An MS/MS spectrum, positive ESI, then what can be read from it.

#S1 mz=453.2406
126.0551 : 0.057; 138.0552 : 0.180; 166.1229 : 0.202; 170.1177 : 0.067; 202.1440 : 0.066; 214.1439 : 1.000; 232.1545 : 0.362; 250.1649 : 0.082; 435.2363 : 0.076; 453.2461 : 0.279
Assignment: By mass alone: 138.0552 C7H8NO2+, 126.0551 C6H8NO2+. No formula scored well. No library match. Observed at 0.8 min.

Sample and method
Sample origin: Mus musculus
Instrument: Q Exactive
Study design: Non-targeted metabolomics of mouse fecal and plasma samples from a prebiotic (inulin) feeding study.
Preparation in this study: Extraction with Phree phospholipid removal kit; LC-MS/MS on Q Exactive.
Sample metadata: material: feces; treatment: inulin prebiotic; extract: Phree phospholipid removal kit
Study: Plasma and Fecal Samples
Tags: metabolomics, plasma
